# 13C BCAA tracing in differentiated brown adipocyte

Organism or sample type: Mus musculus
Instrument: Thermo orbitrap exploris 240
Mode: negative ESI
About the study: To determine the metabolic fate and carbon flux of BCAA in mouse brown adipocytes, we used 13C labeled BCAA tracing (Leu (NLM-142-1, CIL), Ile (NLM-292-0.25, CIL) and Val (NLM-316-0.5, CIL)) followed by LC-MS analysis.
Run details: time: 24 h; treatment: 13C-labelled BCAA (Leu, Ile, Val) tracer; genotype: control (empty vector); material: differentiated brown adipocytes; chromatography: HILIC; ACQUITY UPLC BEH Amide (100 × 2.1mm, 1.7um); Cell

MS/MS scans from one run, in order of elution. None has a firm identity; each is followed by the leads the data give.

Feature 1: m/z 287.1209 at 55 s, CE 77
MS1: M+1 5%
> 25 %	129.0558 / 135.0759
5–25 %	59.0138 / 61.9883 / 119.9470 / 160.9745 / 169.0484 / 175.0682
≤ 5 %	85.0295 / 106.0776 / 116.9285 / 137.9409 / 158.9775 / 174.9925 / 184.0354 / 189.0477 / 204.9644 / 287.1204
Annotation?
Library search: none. Formula: undetermined. Fragments with one fitting formula: 129.0558 C6H9O3-, 59.0138 C2H3O2-.

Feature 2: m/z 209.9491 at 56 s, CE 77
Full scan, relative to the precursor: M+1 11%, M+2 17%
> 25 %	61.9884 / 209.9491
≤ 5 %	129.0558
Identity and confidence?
Likely inorganic or metal-containing ion. This scan alone may not settle the call.

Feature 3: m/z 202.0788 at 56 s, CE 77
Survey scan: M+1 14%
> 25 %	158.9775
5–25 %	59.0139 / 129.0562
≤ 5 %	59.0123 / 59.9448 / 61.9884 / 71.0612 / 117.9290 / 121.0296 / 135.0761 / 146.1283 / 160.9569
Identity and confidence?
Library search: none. Formula: undetermined.

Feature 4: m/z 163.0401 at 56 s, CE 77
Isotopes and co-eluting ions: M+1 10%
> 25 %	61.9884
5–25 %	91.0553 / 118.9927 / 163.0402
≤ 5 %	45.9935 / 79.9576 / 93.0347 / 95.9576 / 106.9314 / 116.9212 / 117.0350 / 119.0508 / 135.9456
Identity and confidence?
The ion is C9H7O3-. Much of the strong signal is not assigned to this ion.

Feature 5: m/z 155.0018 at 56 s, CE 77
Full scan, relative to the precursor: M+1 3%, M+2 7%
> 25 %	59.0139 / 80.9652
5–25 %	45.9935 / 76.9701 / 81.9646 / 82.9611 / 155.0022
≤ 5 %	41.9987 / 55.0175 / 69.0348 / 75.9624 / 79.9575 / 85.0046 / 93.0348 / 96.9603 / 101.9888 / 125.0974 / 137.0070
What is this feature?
Best ion formula, uncertain: C3H7O5S-. This spectrum alone may not be enough to confirm it.
Assigned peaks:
  59.0139 C2H3O2-
  76.9701 CHO2S-
  80.9652 HO3S-
  155.0022 precursor

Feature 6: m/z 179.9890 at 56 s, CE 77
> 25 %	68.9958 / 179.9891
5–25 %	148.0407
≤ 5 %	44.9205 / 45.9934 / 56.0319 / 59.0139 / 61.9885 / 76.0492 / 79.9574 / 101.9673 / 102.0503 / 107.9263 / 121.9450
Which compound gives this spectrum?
Best ion formula, uncertain: C3F6NO-. This scan alone may not settle the call.
Assigned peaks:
  68.9958 CF3-
  179.9891 precursor

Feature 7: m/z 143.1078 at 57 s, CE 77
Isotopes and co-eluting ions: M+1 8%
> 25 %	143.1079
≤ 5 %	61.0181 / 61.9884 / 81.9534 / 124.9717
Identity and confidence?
The ion is C8H15O2-.

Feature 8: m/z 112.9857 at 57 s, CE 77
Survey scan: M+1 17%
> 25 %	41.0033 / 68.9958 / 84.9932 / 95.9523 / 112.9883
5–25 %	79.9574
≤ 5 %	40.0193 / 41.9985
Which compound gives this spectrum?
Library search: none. Formula: undetermined. Losses from the precursor: CO2 to 68.9958. Fragments with one fitting formula: 41.0033 C2HO-.

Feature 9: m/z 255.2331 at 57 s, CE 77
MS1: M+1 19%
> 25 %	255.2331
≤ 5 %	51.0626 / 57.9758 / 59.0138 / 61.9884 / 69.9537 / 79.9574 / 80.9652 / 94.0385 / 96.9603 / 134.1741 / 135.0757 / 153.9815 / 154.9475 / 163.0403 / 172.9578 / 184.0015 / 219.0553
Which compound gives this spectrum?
The ion is C16H31O2-. This scan alone may not settle the call.

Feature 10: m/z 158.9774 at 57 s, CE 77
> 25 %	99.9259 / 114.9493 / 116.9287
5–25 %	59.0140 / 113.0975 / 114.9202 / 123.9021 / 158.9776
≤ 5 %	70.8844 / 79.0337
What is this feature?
The ion is C7H5Cl2-. Possibly formed in the source. Much of the strong signal is not assigned to this ion.

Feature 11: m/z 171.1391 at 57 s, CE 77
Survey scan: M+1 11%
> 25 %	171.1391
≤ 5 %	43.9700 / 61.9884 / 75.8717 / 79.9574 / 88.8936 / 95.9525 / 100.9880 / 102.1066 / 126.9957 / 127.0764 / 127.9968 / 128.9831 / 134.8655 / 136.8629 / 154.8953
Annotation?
Best ion formula, uncertain: C10H19O2-.

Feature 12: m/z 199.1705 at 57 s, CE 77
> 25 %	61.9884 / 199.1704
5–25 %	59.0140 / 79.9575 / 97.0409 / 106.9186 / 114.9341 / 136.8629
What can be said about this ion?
Best ion formula, uncertain: C12H23O2-.

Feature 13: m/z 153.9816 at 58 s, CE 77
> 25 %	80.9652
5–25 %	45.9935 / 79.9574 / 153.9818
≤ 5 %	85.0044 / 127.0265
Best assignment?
Likely 2-nitroethanesulfonic acid, O=[N+]([O-])CCS(=O)(=O)O (C2H5NO5S, [M-H]-). Likely class: Organic sulfonic acids and derivatives.
Chance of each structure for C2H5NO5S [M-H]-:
  80% 2-nitroethanesulfonic acid, O=[N+]([O-])CCS(=O)(=O)O
  20% something else
Assigned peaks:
  80.9652 HO3S-
  153.9818 precursor

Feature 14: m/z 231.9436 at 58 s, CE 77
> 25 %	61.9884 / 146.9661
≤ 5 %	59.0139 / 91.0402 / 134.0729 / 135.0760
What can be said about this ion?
Reads as salt cluster ion (N3O9Na2-).

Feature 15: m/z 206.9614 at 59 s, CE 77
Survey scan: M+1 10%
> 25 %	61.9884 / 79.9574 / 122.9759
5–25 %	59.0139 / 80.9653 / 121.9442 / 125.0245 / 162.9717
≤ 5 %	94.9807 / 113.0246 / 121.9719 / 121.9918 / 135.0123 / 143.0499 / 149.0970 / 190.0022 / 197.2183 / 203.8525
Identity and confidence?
Best ion formula, uncertain: C7H5Cl2O3-. Another ion of the same compound would help confirm this.

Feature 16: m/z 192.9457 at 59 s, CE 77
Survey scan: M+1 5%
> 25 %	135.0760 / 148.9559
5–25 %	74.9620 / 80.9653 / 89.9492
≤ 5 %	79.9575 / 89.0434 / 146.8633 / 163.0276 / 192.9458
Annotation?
Likely inorganic or metal-containing ion.

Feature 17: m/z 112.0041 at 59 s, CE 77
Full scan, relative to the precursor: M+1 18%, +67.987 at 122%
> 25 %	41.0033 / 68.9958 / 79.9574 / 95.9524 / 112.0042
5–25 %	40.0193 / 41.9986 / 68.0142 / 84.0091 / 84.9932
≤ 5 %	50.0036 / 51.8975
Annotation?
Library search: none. Formula: undetermined. Losses from the precursor: HCN to 84.9932, CO to 84.0091. Fragments with one fitting formula: 84.0091 C3H2NO2-, 68.0142 C3H2NO-, 41.0033 C2HO-, 40.0193 C2H2N-.

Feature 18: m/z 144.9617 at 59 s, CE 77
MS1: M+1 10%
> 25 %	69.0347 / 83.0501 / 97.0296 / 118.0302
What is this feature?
The ion is C6H3Cl2-. Possibly formed in the source. Much of the strong signal is not assigned to this ion.

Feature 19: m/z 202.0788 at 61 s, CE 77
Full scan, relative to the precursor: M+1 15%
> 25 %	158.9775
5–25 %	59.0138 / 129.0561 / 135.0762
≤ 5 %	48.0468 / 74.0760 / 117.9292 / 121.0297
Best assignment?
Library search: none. Formula: undetermined.

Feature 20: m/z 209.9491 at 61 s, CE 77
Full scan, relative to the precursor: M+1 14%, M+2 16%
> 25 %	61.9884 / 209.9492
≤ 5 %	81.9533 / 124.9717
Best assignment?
Likely inorganic or metal-containing ion. This scan alone may not settle the call.

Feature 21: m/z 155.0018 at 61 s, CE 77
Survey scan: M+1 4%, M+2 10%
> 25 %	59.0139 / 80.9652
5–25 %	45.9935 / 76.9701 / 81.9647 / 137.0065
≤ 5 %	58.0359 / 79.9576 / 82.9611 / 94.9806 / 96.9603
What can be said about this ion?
Best ion formula, uncertain: C3H7O5S-. Another ion of the same compound would help confirm this.
Assigned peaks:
  59.0139 C2H3O2-
  76.9701 CHO2S-
  80.9652 HO3S-

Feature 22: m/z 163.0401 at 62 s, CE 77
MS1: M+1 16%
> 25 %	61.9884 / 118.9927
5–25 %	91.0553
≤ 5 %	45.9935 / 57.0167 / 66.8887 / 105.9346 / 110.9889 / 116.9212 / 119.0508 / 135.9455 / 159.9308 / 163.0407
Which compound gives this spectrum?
The ion is C9H7O3-. Much of the strong signal is not assigned to this ion.

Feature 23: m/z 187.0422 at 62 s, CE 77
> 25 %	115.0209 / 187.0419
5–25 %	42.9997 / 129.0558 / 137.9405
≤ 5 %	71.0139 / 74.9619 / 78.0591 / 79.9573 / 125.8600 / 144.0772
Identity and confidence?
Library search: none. Formula: undetermined. Fragments with one fitting formula: 129.0558 C6H9O3-, 71.0139 C3H3O2-.

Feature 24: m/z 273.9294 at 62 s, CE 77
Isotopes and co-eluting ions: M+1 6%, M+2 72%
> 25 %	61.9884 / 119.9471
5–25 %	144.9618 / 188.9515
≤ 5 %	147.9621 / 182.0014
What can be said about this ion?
Likely inorganic or metal-containing ion.

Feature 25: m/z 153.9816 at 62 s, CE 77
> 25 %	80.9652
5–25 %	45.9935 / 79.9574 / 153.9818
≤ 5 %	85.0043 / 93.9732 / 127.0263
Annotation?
Likely 2-nitroethanesulfonic acid, O=[N+]([O-])CCS(=O)(=O)O (C2H5NO5S, [M-H]-). Likely class: Organic sulfonic acids and derivatives.
Chance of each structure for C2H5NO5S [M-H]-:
  80% 2-nitroethanesulfonic acid, O=[N+]([O-])CCS(=O)(=O)O
  20% something else
Assigned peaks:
  80.9652 HO3S-
  153.9818 precursor
